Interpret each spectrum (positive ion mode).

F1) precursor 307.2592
91.053, 30 (C7H7+)
93.069, 23 (C7H9+)
95.084, 100 (C7H11+)
96.089, 15
105.068, 36 (C8H9+)
107.084, 48 (C8H11+)
109.100, 92 (C8H13+)
110.102, 26
119.085, 40 (C9H11+)
121.099, 52
122.104, 21
123.077, 16
123.116, 69 (C9H15+)
130.080, 19
131.083, 20
132.086, 22
133.098, 41
135.078, 14 (C9H11O+)
135.114, 35
145.098, 60
147.114, 24 (C11H15+)
149.096, 28 (C10H13O+)
149.131, 40 (C11H17+)
151.146, 17
159.115, 64 (C12H15+)
161.133, 15
163.147, 17 (C12H19+)
173.128, 44
175.148, 23 (C13H19+)
181.120, 18 (C11H17O2+)
187.145, 20
191.140, 22 (C13H19O+)
201.159, 16
237.181, 16 (C15H25O2+ (C5H10 lost))
289.247, 17
307.262, 14 (C20H35O2+ precursor)
Annotation?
Tentative composition C20H35O2+. (p = 0.63). Eluted at 9.0 min.

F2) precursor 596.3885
95.090, 7
98.984, 6 (H4O4P+)
106.048, 8 (C3H8NO3+)
137.134, 9
142.972, 5 (CH4O6P+)
155.011, 13
156.013, 5
173.019, 8 (C3H10O6P+)
178.088, 4
184.072, 10 (C5H15NO4P+)
184.174, 4
205.036, 4
209.181, 4
219.178, 4
221.161, 5
234.989, 4
248.093, 4 (C13H14NO4+)
252.145, 4 (C10H22NO6+)
257.973, 4
260.091, 4
295.187, 4 (C17H27O4+)
317.142, 5
351.406, 4
351.991, 5
365.222, 5
411.381, 100 (C26H51O3+)
411.450, 4 (C28H59O+)
411.481, 4
412.385, 27
413.389, 7
414.938, 4
424.372, 15
491.351, 5
492.340, 6 (C25H51NO6P+)
557.999, 4
560.815, 5
Best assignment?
Likely the lipid LPS 23:0 (C29H58NO9P, [M+H]+). (p = 0.81). Eluted at 8.9 min.

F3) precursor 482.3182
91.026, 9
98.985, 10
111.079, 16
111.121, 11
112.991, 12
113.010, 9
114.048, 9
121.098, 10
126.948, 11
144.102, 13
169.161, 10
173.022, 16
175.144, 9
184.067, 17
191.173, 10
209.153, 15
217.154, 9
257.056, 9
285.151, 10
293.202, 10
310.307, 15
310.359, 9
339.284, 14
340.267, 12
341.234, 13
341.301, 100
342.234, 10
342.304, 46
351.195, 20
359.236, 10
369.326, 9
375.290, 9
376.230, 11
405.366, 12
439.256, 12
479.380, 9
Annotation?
Tentative composition C23H47NO7P+. What was isolated is the M+2 isotope of that ion. (p = 0.76). Eluted at 9.2 min.

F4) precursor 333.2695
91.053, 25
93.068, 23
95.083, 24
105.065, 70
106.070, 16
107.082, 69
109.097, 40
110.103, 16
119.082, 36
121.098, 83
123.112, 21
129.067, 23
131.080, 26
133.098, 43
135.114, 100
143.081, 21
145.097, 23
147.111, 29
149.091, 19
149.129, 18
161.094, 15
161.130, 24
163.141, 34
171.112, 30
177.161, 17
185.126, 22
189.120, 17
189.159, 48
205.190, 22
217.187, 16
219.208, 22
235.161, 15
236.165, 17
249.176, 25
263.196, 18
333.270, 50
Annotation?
Low-mass fragments fit 131.080 C5H11N2O2+. Eluted at 9.4 min.

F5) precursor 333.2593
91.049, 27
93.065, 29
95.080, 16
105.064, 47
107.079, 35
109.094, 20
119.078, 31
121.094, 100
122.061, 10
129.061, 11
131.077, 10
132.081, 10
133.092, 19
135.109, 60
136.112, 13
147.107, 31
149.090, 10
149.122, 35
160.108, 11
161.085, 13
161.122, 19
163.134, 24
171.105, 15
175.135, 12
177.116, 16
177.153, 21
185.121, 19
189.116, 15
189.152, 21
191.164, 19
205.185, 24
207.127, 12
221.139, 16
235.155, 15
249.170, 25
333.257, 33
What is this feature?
Low-mass fragments fit 105.064 C3H9N2O2+. Eluted at 9.5 min.

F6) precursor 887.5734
112.999, 8 (CH6O4P+)
169.025, 100 (C4H10O5P+)
170.027, 4
184.072, 10
341.303, 14 (C21H41O3+)
342.309, 3
435.284, 19
436.288, 6
Best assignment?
Tentative composition C44H89O13P2+. This ion alone may not settle the call. (p = 0.83). Eluted at 7.6 min.

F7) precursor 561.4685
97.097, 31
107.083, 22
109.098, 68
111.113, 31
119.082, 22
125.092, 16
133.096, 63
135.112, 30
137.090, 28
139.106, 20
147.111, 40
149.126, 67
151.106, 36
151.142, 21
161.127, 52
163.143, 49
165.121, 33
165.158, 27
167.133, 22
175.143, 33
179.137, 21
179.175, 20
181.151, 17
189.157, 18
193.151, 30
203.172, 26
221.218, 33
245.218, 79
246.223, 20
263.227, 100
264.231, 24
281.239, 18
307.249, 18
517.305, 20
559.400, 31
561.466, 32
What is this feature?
Low-mass fragments fit 165.121 C6H17N2O3+, 151.106 C5H15N2O3+, 149.126 C6H17N2O2+, 147.111 C6H15N2O2+. Eluted at 8.7 min.

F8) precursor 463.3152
98.986, 7
106.107, 8
107.081, 7
113.000, 33 (CH6O4P+)
114.060, 7
118.088, 6
121.101, 6 (C9H13+)
124.999, 7 (C2H6O4P+)
134.897, 7
135.116, 8 (C10H15+)
151.146, 7 (C11H19+)
152.017, 7
153.051, 8
159.012, 7
169.026, 100
170.022, 7
184.073, 13
185.997, 8
206.056, 8
208.064, 10
231.991, 7
270.013, 9
282.023, 7
294.182, 6
294.316, 16
295.236, 7 (C15H36O3P+)
312.324, 23
313.211, 7 (C14H34O5P+)
313.325, 8
321.255, 9 (C17H38O3P+)
347.297, 9
351.324, 6 (C23H43O2+)
365.131, 7
448.321, 10
461.328, 9
461.358, 13
What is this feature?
Tentative composition C24H48O6P+. This ion alone may not settle the call. (p = 0.59). Eluted at 8.9 min.

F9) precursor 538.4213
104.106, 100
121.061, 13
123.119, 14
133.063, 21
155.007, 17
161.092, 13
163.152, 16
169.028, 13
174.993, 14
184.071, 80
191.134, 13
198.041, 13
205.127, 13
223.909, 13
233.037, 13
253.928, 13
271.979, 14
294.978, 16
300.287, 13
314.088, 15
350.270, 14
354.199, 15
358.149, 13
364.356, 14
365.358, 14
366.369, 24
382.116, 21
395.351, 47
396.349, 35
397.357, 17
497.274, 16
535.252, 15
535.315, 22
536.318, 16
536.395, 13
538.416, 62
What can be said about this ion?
Tentative composition C28H61NO6P+. Eluted at 8.0 min.

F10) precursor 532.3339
104.108, 8 (C5H14NO+)
119.083, 7
121.099, 8
145.996, 12 (C2H6NNaO3P+)
149.124, 7
150.944, 19
151.077, 8
152.935, 7
155.126, 8
164.108, 7
168.956, 8
189.959, 8
192.954, 16
215.227, 8
228.975, 8
235.099, 7
235.980, 8
295.288, 9
303.972, 8
331.323, 8
355.179, 7
369.333, 34 (C23H45O3+)
370.340, 12
375.185, 8 (C16H33NaO6P+)
389.308, 17
395.349, 21 (C23H48NaO3+)
410.331, 9
429.210, 7
435.213, 12
460.119, 7
471.281, 11 (C23H45NaO6P+ (C2H7NO lost))
477.226, 19
489.293, 100 (C23H47NaO7P+ (C2H5N lost))
490.300, 22
510.266, 8
532.330, 21 (C25H52NNaO7P+ precursor)
Annotation?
Likely the lipid LPE 20:0 (C25H52NO7P, [M+Na]+). (p = 0.81). Eluted at 7.7 min.

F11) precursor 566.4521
51.923, 11
72.007, 14 (C2H2NO2+)
104.106, 97 (C5H14NO+)
105.069, 14 (C8H9+)
105.110, 12
114.087, 10
125.000, 27 (C2H6O4P+)
133.064, 10 (C9H9O+)
133.087, 12
142.123, 11 (C8H16NO+)
148.111, 35 (C10H14N+)
165.092, 12
184.073, 100 (C5H15NO4P+)
185.074, 24
185.103, 15
186.081, 12
209.207, 11
227.121, 11
261.950, 10
265.139, 12
276.135, 10
277.048, 11
295.194, 15
303.182, 11
305.087, 21
307.264, 11 (C20H35O2+)
326.973, 11
346.194, 12
383.354, 13
421.123, 14
504.343, 12
527.307, 14
551.422, 22
563.353, 14
564.406, 10
566.450, 94 (C30H65NO6P+ precursor)
What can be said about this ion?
Likely the lipid PC O-22:0 (C30H64NO6P, [M+H]+). (p = 0.76). Eluted at 9.0 min.

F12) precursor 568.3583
88.984, 4
95.085, 5 (C7H11+)
98.984, 13 (H4O4P+)
99.002, 3
106.049, 3
111.122, 3
136.927, 4
151.146, 5 (C11H19+)
155.010, 29 (C3H8O5P+)
173.019, 19 (C3H10O6P+)
184.073, 5
193.189, 3
203.104, 3
206.050, 3
213.940, 3
233.161, 3
242.040, 3
249.146, 3
309.309, 8
310.318, 4
322.352, 5
323.346, 3
341.180, 9
342.182, 5
383.350, 100 (C24H47O3+)
384.352, 37
384.406, 3
385.356, 11
396.345, 22 (C24H46NO3+)
397.349, 9
405.325, 3
445.094, 3
463.318, 6 (C24H48O6P+)
471.240, 4
489.260, 4
507.272, 3
Identity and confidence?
A weak lead: LPS 21:0, C27H54NO9P, [M+H]+. (p = 0.68). Eluted at 8.0 min.

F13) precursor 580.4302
98.982, 8 (H4O4P+)
104.109, 11
148.111, 7 (C10H14N+)
151.073, 8 (C9H11O2+)
155.008, 15 (C3H8O5P+)
166.061, 8 (C5H13NO3P+)
166.092, 8
169.082, 7
173.021, 11
184.072, 100 (C5H15NO4P+)
185.079, 10 (C9H13O4+)
186.075, 7
190.044, 8
242.046, 10
260.049, 9
283.261, 8 (C18H35O2+)
284.197, 7
301.138, 9 (C11H26O7P+)
315.255, 7
319.106, 7
322.003, 7
326.158, 8
331.123, 7
352.271, 8
355.138, 8
360.183, 8
383.068, 9
397.365, 59 (C25H49O3+)
398.370, 14
410.358, 11 (C25H48NO3+)
456.289, 7
477.350, 8 (C29H50O3P+)
478.331, 9 (C24H49NO6P+)
564.432, 7
577.379, 9
580.428, 27 (C30H63NO7P+ precursor)
Annotation?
A weak lead: LPC 22:0 or its isomer PC O-22:0, C30H62NO7P, [M+H]+. (p = 0.56). Eluted at 8.8 min.

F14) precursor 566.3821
95.079, 4
97.101, 5 (C7H13+)
104.099, 4
109.094, 6
132.987, 4
141.076, 4
142.016, 4
157.096, 6
173.009, 7
179.164, 4
184.061, 6 (C8H10NO4+)
192.033, 4
203.124, 4
210.172, 8
216.050, 9
223.094, 5 (C12H15O4+)
224.945, 4
233.136, 5 (C11H21O5+)
263.166, 4
267.134, 4
275.103, 4
350.112, 5
369.350, 5 (C27H45+)
394.381, 16
395.385, 4
396.383, 4
409.341, 4 (C22H50O4P+)
425.372, 100
426.372, 27
427.374, 7
438.226, 4 (C19H37NO8P+)
474.759, 5
505.334, 5
506.329, 8
529.456, 4
533.374, 6
What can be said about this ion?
Tentative composition C28H57NO8P+. (p = 0.59). Eluted at 9.5 min.

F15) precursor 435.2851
93.067, 5
94.991, 5
109.103, 5
112.999, 67 (CH6O4P+)
123.115, 5 (C9H15+)
150.970, 3
151.019, 4
169.025, 100 (C4H10O5P+)
170.031, 5
184.073, 6
193.167, 3
266.277, 3
321.235, 3
333.172, 4
433.292, 10
What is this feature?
Tentative composition C22H44O6P+. This scan alone may not settle the call. (p = 0.67). Eluted at 7.5 min.

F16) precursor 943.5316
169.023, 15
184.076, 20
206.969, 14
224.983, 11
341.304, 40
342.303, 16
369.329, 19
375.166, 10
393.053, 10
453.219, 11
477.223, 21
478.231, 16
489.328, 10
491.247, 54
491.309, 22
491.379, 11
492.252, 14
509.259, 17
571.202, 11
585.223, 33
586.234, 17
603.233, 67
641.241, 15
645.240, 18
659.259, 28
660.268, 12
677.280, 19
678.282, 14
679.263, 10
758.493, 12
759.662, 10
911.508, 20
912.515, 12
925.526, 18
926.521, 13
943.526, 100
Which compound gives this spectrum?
Precursor loses H2O to 925.526, CH4O to 911.508. Eluted at 7.6 min.

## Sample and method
Sample origin: Homo sapiens
MS platform: maXis
Material: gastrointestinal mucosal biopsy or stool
Method: organic extract, maXis
Title: Human dataset
